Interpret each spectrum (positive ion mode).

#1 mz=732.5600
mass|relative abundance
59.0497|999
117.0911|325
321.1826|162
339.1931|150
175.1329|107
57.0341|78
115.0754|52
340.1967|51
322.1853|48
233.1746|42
Small ions: 59.0497 C3H7O+, 57.0341 C3H5O+. No confident formula. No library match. tR 5.0 min.

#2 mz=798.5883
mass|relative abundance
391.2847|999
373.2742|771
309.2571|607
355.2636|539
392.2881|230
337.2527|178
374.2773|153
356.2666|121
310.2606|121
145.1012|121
Likely 12-Ketolithocholic acid, CC(CCC(=O)O)C1CCC2C3CCC4CC(O)CCC4(C)C3CC(=O)C12C or a close isomer (C24H38O4, [2M+NH4]+). Likely class: Steroids and steroid derivatives. Another ion of the same compound would help confirm this. tR 4.7 min.
Assigned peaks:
  m/z 391.2847 C24H39O4+
  m/z 373.2742 C24H37O3+
  m/z 355.2636 C24H35O2+
  m/z 337.2527 C24H33O+
  m/z 309.2571 C23H33+
  m/z 145.1012 C11H13+

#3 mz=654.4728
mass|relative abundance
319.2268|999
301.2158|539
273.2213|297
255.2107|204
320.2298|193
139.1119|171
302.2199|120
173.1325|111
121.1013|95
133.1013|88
Best ion formula, uncertain: C40H64NO6+. tR 4.9 min.
Assigned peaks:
  m/z 319.2268 C20H31O3+
  m/z 301.2158 C20H29O2+
  m/z 273.2213 C19H29O+
  m/z 255.2107 C19H27+
  m/z 173.1325 C13H17+
  m/z 139.1119 C9H15O+
  m/z 133.1013 C10H13+
  m/z 121.1013 C9H13+

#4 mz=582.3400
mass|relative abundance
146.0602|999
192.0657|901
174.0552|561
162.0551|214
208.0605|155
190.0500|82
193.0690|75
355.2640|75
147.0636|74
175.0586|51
Best ion formula, uncertain: C34H48NO7+. tR 4.9 min.
Assigned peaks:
  m/z 355.2640 C24H35O2+
  m/z 208.0605 C10H10NO4+
  m/z 192.0657 C10H10NO3+
  m/z 190.0500 C10H8NO3+
  m/z 174.0552 C10H8NO2+
  m/z 162.0551 C9H8NO2+
  m/z 146.0602 C9H8NO+

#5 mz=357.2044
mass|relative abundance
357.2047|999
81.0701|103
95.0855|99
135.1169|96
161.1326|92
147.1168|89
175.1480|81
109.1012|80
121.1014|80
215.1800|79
Small ions: 161.1326 C12H17+, 147.1168 C11H15+, 135.1169 C10H15+, 121.1014 C9H13+, 109.1012 C8H13+, 95.0855 C7H11+, 81.0701 C6H9+. Tentative formulas, best first: C17H29N2O6+, score 0.16. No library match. tR 4.8 min.

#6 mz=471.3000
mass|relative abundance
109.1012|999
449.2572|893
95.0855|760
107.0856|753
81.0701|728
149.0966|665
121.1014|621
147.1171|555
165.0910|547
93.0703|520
Small ions: 147.1171 C11H15+, 121.1014 C9H13+, 109.1012 C8H13+, 107.0856 C8H11+, 95.0855 C7H11+, 93.0703 C7H9+, 81.0701 C6H9+. No confident formula. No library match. tR 4.9 min.

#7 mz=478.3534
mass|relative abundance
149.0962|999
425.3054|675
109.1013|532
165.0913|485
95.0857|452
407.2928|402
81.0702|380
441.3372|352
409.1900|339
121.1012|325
Best ion formula, uncertain: C28H48NO5+. Another ion of the same compound would help confirm this. tR 4.9 min.
Assigned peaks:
  m/z 425.3054 C28H41O3+ (loss of 2 H2O + NH3)
  m/z 407.2928 C28H39O2+ (loss of H9NO3)
  m/z 165.0913 C10H13O2+
  m/z 149.0962 C10H13O+
  m/z 121.1012 C9H13+
  m/z 109.1013 C8H13+
  m/z 95.0857 C7H11+
  m/z 81.0702 C6H9+

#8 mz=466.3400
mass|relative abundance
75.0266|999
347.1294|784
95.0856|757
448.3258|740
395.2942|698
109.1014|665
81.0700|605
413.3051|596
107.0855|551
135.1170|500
Small ions: 135.1170 C10H15+, 109.1014 C8H13+, 107.0855 C8H11+, 95.0856 C7H11+, 81.0700 C6H9+. No confident formula. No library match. tR 4.8 min.

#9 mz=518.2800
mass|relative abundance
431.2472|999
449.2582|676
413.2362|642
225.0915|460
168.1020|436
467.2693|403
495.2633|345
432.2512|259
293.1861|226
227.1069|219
No confident formula. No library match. tR 4.7 min.

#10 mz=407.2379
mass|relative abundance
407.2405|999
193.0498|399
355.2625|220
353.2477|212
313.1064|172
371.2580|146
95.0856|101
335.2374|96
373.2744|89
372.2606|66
Small ions: 95.0856 C7H11+. No confident formula. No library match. tR 4.9 min.

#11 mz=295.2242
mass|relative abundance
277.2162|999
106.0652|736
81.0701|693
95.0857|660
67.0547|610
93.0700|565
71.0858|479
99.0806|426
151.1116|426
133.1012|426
Best ion formula, uncertain: C18H31O3+. tR 4.9 min.
Assigned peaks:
  m/z 277.2162 C18H29O2+ (loss of H2O)
  m/z 151.1116 C10H15O+
  m/z 133.1012 C10H13+
  m/z 99.0806 C6H11O+
  m/z 95.0857 C7H11+
  m/z 93.0700 C7H9+
  m/z 81.0701 C6H9+
  m/z 71.0858 C5H11+
  m/z 67.0547 C5H7+

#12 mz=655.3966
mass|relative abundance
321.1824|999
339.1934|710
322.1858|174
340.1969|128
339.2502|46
Best ion formula, uncertain: C40H56NaO6+. tR 5.0 min.
Assigned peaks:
  m/z 339.2502 C18H36NaO4+
  m/z 321.1824 C20H26NaO2+

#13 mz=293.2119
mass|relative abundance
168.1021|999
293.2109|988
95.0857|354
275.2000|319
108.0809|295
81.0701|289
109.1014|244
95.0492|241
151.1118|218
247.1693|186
Composition C18H29O3+; not identified further. tR 5.0 min.
Assigned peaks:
  m/z 293.2109 C18H29O3+ (precursor)
  m/z 275.2000 C18H27O2+ (loss of H2O)
  m/z 247.1693 C16H23O2+ (loss of C2H6O)
  m/z 151.1118 C10H15O+
  m/z 109.1014 C8H13+
  m/z 95.0857 C7H11+
  m/z 95.0492 C6H7O+
  m/z 81.0701 C6H9+

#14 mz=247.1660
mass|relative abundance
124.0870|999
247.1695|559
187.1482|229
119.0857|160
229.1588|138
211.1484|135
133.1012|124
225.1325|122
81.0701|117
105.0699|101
Possibly a dimer of the ion at 124.0870. Small ions: 81.0701 C6H9+. No confident formula. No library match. tR 4.9 min.

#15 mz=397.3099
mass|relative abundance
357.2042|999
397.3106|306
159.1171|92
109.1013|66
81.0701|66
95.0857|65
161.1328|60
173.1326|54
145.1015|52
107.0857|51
Composition C27H41O2+; not identified further. Some main peaks are unassigned, so the spectrum may be mixed. tR 4.7 min.

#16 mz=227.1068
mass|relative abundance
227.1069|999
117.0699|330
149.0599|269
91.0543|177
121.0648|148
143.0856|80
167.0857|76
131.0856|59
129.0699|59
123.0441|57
[M+H]+ of C15H14O2; best candidate, uncertain: Pinosylvin methyl ether, COc1cc(O)cc(C=Cc2ccccc2)c1. Likely class: Stilbenes. tR 4.8 min.
Candidates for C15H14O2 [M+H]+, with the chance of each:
  0.65 Pinosylvin methyl ether, COc1cc(O)cc(C=Cc2ccccc2)c1
  0.04 C=C1C(OC)=CC(=O)C1C=Cc1ccccc1
  0.03 5-methoxy-2-[(E)-2-phenylethenyl]phenol, COc1ccc(C=Cc2ccccc2)c(O)c1
  0.28 none of these
Assigned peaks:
  m/z 227.1069 C15H15O2+ (precursor)
  m/z 167.0857 C13H11+ (loss of C2H4O2)
  m/z 149.0599 C9H9O2+ (loss of C6H6)
  m/z 143.0856 C11H11+ (loss of C4H4O2)
  m/z 131.0856 C10H11+ (loss of C5H4O2)
  m/z 129.0699 C10H9+ (loss of C5H6O2)
  m/z 123.0441 C7H7O2+
  m/z 121.0648 C8H9O+
  m/z 117.0699 C9H9+
  m/z 91.0543 C7H7+

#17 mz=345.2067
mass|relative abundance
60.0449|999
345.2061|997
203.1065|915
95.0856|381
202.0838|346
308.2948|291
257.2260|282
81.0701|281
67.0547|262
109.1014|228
C21H29O4+; most likely C21H28O4 as [M+H]+. No structure assigned. Likely class: Prenol lipids. tR 4.9 min.
Assigned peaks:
  m/z 345.2061 C21H29O4+ (precursor)
  m/z 257.2260 C19H29+ (loss of C2O4)
  m/z 203.1065 C13H15O2+
  m/z 109.1014 C8H13+
  m/z 95.0856 C7H11+
  m/z 81.0701 C6H9+
  m/z 67.0547 C5H7+

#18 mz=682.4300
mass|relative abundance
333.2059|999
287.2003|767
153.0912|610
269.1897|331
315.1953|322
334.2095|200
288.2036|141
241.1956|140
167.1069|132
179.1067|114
No confident formula. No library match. tR 4.7 min.

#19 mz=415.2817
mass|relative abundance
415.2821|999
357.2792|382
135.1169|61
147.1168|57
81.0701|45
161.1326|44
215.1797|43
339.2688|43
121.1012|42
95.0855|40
Likely ChenoDeoxyCholic acid, CC(CCC(=O)O)C1CCC2C3C(O)CC4CC(O)CCC4(C)C3CCC12C or a close isomer (C24H40O4, [M+Na]+). Likely class: Steroids and steroid derivatives. tR 5.0 min.
Candidates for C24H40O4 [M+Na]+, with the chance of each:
  0.30 Deoxycholic acid, CC(CCC(=O)O)C1CCC2C3CCC4CC(O)CCC4(C)C3CC(O)C12C
  0.07 CC(CCC(=O)O)C1CCC2C3CCC4CC(O)CCC4(C)C3C(O)CC12C
  0.07 ChenoDeoxyCholic acid, CC(CCC(=O)O)C1CCC2C3C(O)CC4CC(O)CCC4(C)C3CCC12C
  0.56 none of these
Assigned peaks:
  m/z 415.2821 C24H40NaO4+ (precursor)
  m/z 339.2688 C24H35O+ (loss of H5NaO3)
  m/z 215.1797 C16H23+
  m/z 161.1326 C12H17+
  m/z 147.1168 C11H15+
  m/z 135.1169 C10H15+
  m/z 121.1012 C9H13+
  m/z 95.0855 C7H11+
  m/z 81.0701 C6H9+

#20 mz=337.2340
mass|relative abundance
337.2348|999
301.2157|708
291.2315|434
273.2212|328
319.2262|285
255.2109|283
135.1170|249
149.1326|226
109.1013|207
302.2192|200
Tentatively the lipid FA 18:1;O2 (C18H34O4, [M+Na]+). Another ion of the same compound would help confirm this. tR 4.9 min.
Assigned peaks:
  m/z 337.2348 C18H34NaO4+ (precursor)
  m/z 319.2262 C18H32NaO3+ (loss of H2O)
  m/z 291.2315 C17H32NaO2+ (loss of CH2O2)
  m/z 149.1326 C11H17+
  m/z 135.1170 C10H15+
  m/z 109.1013 C8H13+

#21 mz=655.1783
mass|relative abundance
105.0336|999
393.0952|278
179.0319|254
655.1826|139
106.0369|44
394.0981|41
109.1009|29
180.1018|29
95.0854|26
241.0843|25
C34H32NaO12+; most likely C34H32O12 as [M+Na]+. No structure assigned. tR 4.8 min.
Assigned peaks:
  m/z 655.1826 C34H32NaO12+ (precursor)
  m/z 179.0319 C7H8NaO4+
  m/z 105.0336 C7H5O+

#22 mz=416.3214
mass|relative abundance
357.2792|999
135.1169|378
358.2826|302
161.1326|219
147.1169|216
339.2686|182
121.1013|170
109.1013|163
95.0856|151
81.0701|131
Small ions: 161.1326 C12H17+, 147.1169 C11H15+, 135.1169 C10H15+, 121.1013 C9H13+, 109.1013 C8H13+, 95.0856 C7H11+, 81.0701 C6H9+. No confident formula. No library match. tR 4.7 min.

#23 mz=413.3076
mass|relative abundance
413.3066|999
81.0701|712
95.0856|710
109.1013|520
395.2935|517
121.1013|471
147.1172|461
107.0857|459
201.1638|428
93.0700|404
Best ion formula, uncertain: C27H41O3+. This scan alone may not settle the call. tR 5.0 min.
Assigned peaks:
  m/z 413.3066 C27H41O3+ (precursor)
  m/z 395.2935 C27H39O2+ (loss of H2O)
  m/z 201.1638 C15H21+
  m/z 147.1172 C11H15+
  m/z 121.1013 C9H13+
  m/z 109.1013 C8H13+
  m/z 107.0857 C8H11+
  m/z 95.0856 C7H11+
  m/z 93.0700 C7H9+
  m/z 81.0701 C6H9+

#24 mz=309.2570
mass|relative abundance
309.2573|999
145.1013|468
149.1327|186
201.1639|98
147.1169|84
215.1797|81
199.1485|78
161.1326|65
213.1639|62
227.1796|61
Best ion formula, uncertain: C23H33+. Possibly formed in the source. tR 4.7 min.
Assigned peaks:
  m/z 309.2573 C23H33+ (precursor)
  m/z 227.1796 C17H23+ (loss of C6H10)
  m/z 215.1797 C16H23+ (loss of C7H10)
  m/z 213.1639 C16H21+ (loss of C7H12)
  m/z 201.1639 C15H21+
  m/z 199.1485 C15H19+
  m/z 161.1326 C12H17+
  m/z 149.1327 C11H17+
  m/z 147.1169 C11H15+
  m/z 145.1013 C11H13+

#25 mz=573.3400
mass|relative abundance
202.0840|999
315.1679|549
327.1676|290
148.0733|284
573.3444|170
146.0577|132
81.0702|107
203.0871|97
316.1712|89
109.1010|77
Small ions: 109.1010 C8H13+, 81.0702 C6H9+. No confident formula. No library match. tR 4.9 min.

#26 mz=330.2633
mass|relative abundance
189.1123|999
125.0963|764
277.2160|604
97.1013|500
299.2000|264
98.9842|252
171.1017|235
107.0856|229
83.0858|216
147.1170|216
C18H36NO4+; most likely C18H32O4 as [M+NH4]+. No structure assigned. tR 4.7 min.
Assigned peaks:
  m/z 277.2160 C18H29O2+ (loss of 2 H2O + NH3)
  m/z 189.1123 C9H17O4+
  m/z 171.1017 C9H15O3+
  m/z 147.1170 C11H15+
  m/z 125.0963 C8H13O+
  m/z 107.0856 C8H11+
  m/z 97.1013 C7H13+
  m/z 83.0858 C6H11+

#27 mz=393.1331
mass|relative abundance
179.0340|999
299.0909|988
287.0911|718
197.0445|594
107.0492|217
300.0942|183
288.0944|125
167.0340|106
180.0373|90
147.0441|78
Tentatively methylphelligrin A, COc1cc2c(c(O)c1Cc1ccccc1O)C(=O)CC(c1ccc(O)cc1)O2 or a related isomer (C23H20O6, [M+H]+). Likely class: Diarylheptanoids. tR 4.8 min.
Candidates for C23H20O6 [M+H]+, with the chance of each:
  0.17 COc1cc(O)c(Cc2ccccc2O)c(O)c1C(=O)C=Cc1ccc(O)cc1
  0.14 methylphelligrin A, COc1cc2c(c(O)c1Cc1ccccc1O)C(=O)CC(c1ccc(O)cc1)O2
  0.11 Methylphelligrin B, COc1cc(O)c2c(c1Cc1ccccc1O)OC(c1ccc(O)cc1)CC2=O
  0.10 COc1cc(O)c(Cc2ccccc2O)c2c1C(=O)CC(c1ccc(O)cc1)O2 (in silico)
  0.48 none of these
Assigned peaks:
  m/z 299.0909 C17H15O5+ (loss of C6H6O)
  m/z 287.0911 C16H15O5+
  m/z 197.0445 C9H9O5+
  m/z 179.0340 C9H7O4+
  m/z 167.0340 C8H7O4+
  m/z 147.0441 C9H7O2+
  m/z 107.0492 C7H7O+

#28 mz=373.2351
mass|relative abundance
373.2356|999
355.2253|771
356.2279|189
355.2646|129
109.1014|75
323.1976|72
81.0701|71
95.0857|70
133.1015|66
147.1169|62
Best ion formula, uncertain: C23H33O4+. This scan alone may not settle the call. tR 4.9 min.
Assigned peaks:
  m/z 373.2356 C23H33O4+ (precursor)
  m/z 355.2253 C23H31O3+ (loss of H2O)
  m/z 147.1169 C11H15+
  m/z 133.1015 C10H13+
  m/z 109.1014 C8H13+
  m/z 95.0857 C7H11+
  m/z 81.0701 C6H9+

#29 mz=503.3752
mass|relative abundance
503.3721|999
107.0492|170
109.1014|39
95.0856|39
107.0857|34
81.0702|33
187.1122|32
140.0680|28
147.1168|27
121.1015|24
Best ion formula, uncertain: C31H51O5+. This scan alone may not settle the call. tR 4.8 min.
Assigned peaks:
  m/z 503.3721 C31H51O5+ (precursor)
  m/z 187.1122 C13H15O+
  m/z 147.1168 C11H15+
  m/z 121.1015 C9H13+
  m/z 109.1014 C8H13+
  m/z 107.0857 C8H11+
  m/z 107.0492 C7H7O+
  m/z 95.0856 C7H11+
  m/z 81.0702 C6H9+

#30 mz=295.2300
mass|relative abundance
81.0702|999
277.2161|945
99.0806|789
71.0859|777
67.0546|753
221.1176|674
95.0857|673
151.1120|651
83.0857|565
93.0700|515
Small ions: 95.0857 C7H11+, 93.0700 C7H9+, 83.0857 C6H11+, 81.0702 C6H9+, 71.0859 C5H11+, 67.0546 C5H7+. No confident formula. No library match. tR 4.8 min.

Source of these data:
Species: Rattus norvegicus
Mass spectrometer: Q Exactive
Preparation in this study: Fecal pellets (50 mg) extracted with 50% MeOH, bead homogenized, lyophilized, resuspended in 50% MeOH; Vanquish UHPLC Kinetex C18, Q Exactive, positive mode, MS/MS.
Material: feces
Dataset: ONR RatStudy
